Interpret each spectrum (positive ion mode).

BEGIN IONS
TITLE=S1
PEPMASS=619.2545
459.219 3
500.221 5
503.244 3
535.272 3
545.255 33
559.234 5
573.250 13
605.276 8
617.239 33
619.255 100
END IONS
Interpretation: Mass differences fit CH2O2 to 573.250, C2H4O2 to 559.234, C2H2O3 to 545.255. No confident formula. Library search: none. It comes off at 17.6 min.

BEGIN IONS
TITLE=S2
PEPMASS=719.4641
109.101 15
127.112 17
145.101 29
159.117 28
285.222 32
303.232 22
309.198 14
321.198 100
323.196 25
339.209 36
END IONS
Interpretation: Small ions: 109.101 C8H13+. No confident formula. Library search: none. It comes off at 17.7 min.

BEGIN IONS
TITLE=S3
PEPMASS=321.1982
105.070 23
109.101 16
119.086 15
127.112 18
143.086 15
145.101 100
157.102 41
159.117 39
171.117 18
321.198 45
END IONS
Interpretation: Small ions: 119.086 C9H11+, 109.101 C8H13+, 105.070 C8H9+. No confident formula. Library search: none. It comes off at 17.6 min.

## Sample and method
Organism: Dictyota pinnatifida
MS platform: impact II
Preparation in this study: Organic extracts (MeOH; BuOH and EtOAc fractions of Dichothrix) analyzed by LC-MS/MS on a Bruker impact II.
Data set: Sea Urchin Feeding studies
Keywords: cyanobacteria, algae, sea urchin, molassamide, dictyol B
MassIVE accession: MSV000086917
